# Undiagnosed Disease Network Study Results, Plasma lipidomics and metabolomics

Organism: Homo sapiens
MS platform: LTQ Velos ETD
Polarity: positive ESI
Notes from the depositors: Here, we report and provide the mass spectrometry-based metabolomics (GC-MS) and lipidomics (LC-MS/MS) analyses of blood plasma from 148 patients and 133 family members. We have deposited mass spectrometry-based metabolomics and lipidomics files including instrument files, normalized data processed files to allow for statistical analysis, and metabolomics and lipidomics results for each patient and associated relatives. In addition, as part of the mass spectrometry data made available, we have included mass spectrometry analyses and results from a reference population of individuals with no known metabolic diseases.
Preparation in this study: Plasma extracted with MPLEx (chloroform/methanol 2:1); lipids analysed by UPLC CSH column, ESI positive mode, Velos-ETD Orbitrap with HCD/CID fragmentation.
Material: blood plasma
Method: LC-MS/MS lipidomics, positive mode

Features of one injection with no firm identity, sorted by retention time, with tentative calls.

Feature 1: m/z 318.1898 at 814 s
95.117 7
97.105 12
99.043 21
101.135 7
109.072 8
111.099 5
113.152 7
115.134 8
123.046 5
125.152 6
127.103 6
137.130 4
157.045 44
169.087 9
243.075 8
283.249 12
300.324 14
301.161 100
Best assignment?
The ion is C15H28NO6+. A better scan would help confirm this.

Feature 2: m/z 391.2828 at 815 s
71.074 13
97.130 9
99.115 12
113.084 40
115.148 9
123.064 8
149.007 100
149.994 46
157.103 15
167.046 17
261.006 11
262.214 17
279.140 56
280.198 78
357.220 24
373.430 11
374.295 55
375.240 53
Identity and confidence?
Tentative composition C24H39O4+. Much of the strong signal is not assigned to this ion.

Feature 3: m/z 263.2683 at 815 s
104.992 9
121.101 2
123.080 3
132.138 100 C7H18NO+ (C7H17NO lost)
137.096 2
175.111 2
203.106 3
217.121 2
217.158 3
245.116 3
245.153 6
245.226 3
Which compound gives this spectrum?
Tentative composition C14H35N2O2+.

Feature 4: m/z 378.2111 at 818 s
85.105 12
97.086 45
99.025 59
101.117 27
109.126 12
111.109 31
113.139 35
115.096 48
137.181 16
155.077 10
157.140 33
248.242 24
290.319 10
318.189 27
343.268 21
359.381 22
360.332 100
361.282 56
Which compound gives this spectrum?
Tentative composition C17H32NO8+. A better scan would help confirm this.

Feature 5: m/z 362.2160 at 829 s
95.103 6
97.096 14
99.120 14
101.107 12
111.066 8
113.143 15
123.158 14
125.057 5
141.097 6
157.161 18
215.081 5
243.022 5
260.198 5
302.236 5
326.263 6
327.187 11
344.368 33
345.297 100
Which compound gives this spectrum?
The ion is C17H32NO7+. A better scan would help confirm this. Much of the strong signal is not assigned to this ion.

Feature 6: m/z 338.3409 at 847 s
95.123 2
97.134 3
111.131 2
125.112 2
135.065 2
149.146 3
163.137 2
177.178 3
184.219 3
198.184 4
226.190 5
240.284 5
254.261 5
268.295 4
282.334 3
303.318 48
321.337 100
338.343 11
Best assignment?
Tentative composition C22H44NO+.

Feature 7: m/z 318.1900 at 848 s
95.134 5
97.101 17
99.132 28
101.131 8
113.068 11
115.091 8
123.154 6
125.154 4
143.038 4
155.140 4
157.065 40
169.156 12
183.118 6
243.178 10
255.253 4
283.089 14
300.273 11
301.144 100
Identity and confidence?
The ion is C15H28NO6+. A better scan would help confirm this. Much of the strong signal is not assigned to this ion.

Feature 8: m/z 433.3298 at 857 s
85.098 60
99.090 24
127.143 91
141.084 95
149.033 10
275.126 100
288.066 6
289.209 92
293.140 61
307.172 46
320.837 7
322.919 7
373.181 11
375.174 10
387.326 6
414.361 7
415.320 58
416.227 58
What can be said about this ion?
C27H45O4+; most likely C27H44O4 as [M+H]+. No structure assigned. Much of the strong signal is not assigned to this ion.

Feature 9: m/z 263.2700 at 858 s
104.992 9
123.080 3
132.138 100 C7H18NO+ (C7H17NO lost)
203.106 2
217.158 2
245.116 2
245.153 5
245.226 3
Annotation?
Tentative composition C14H35N2O2+.

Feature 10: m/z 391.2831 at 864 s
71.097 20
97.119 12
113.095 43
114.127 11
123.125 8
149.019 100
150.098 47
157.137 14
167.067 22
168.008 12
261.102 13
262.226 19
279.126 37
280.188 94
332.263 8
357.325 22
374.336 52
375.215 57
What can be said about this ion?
Tentative composition C24H39O4+. Much of the strong signal is not assigned to this ion.

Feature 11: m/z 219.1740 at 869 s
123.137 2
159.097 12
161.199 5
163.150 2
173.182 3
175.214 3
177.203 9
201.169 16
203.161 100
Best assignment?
Tentative composition C15H23O+. A better scan would help confirm this. Much of the strong signal is not assigned to this ion.

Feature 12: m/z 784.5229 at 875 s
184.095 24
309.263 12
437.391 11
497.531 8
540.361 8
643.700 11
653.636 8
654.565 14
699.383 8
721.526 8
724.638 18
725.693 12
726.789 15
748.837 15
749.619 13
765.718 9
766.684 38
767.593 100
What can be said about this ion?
Tentative composition C46H75NO7P+. A better scan would help confirm this. Much of the strong signal is not assigned to this ion.

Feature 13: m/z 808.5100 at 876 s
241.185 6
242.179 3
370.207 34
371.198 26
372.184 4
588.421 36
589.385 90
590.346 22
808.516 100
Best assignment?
Tentative composition C48H69N3NaO6+. The selected precursor is its M+2 isotope peak.

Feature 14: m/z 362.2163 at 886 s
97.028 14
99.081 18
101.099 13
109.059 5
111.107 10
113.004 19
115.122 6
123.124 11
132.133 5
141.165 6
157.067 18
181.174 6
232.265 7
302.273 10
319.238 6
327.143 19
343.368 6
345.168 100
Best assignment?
The ion is C17H32NO7+. A better scan would help confirm this.

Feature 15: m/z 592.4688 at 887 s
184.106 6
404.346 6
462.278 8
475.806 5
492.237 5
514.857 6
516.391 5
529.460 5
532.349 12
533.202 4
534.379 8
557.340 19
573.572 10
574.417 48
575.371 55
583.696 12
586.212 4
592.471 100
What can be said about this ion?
The ion is C32H67NO6P+. A better scan would help confirm this.

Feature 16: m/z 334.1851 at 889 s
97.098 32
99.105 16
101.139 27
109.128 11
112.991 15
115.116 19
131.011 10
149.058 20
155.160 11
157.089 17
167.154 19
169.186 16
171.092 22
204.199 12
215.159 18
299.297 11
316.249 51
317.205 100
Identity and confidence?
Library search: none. No formula scored well. Low-mass fragments fit 167.154 C10H19N2+.

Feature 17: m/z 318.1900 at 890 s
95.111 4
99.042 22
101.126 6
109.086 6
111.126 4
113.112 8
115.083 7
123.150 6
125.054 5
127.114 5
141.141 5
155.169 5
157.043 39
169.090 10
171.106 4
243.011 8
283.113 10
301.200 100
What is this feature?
The ion is C15H28NO6+. A better scan would help confirm this. Much of the strong signal is not assigned to this ion.

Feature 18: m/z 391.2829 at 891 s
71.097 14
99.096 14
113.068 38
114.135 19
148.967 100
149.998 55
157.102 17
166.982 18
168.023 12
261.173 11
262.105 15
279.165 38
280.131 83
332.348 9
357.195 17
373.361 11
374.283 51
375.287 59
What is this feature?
Tentative composition C24H39O4+. Much of the strong signal is not assigned to this ion.

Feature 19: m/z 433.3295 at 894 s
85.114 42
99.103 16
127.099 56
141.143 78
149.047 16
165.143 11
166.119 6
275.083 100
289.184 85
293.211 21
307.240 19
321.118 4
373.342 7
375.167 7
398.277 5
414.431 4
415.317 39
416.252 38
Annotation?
Tentative composition C27H45O4+. A better scan would help confirm this. Much of the strong signal is not assigned to this ion.

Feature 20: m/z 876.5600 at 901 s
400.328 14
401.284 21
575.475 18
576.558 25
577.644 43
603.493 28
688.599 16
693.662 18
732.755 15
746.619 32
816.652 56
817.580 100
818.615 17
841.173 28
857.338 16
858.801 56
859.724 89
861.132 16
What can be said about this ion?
Tentative composition C45H83NO13P+. A better scan would help confirm this. Much of the strong signal is not assigned to this ion.

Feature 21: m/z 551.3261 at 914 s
327.077 3
383.140 29 C22H24O4P+ (C12H24 lost)
439.202 100 C26H32O4P+ (C8H16 lost)
495.265 16 C30H40O4P+ (C4H8 lost)
Which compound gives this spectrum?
Tentatively bis(2,4-ditert-butylphenyl) phenyl phosphate, CC(C)(C)c1ccc(OP(=O)(Oc2ccccc2)Oc2ccc(C(C)(C)C)cc2C(C)(C)C)c(C(C)(C)C)c1 (C34H47O4P, [M+H]+).
Chance of each structure for C34H47O4P [M+H]+: bis(2,4-ditert-butylphenyl) phenyl phosphate, CC(C)(C)c1ccc(OP(=O)(Oc2ccccc2)Oc2ccc(C(C)(C)C)cc2C(C)(C)C)c(C(C)(C)C)c1 (0.55) | something else (0.45)

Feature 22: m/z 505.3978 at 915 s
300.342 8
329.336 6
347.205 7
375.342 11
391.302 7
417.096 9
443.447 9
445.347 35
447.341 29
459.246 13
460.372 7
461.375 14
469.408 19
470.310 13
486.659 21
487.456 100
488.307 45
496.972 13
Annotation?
Tentative composition C30H53N2O4+. A better scan would help confirm this.

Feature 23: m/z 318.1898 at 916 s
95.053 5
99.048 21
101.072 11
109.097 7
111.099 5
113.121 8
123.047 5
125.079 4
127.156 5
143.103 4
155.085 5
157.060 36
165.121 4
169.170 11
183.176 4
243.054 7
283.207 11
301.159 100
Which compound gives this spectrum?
The ion is C15H28NO6+. A better scan would help confirm this.

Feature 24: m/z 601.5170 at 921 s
93.069 12 C7H9+
95.085 44 C7H11+
97.101 14 C7H13+
107.085 11 C8H11+
109.101 30 C8H13+
111.117 9 C8H15+
121.101 25 C9H13+
123.117 19 C9H15+
133.101 8 C10H13+
135.117 22 C10H15+
137.132 9 C10H17+
149.132 13 C11H17+
163.148 9 C12H19+
175.148 7 C13H19+
247.241 8 C18H31+
263.237 16 C18H31O+
265.252 21 C18H33O+
601.517 100 C39H69O4+ (precursor)
Identity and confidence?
C39H69O4+; most likely C39H70O5 as [M+H-H2O]+. No structure assigned.

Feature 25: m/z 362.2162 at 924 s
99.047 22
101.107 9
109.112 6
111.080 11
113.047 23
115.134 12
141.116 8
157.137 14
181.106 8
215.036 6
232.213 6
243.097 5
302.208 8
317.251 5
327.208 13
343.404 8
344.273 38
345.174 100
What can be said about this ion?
The ion is C17H32NO7+. A better scan would help confirm this. Much of the strong signal is not assigned to this ion.
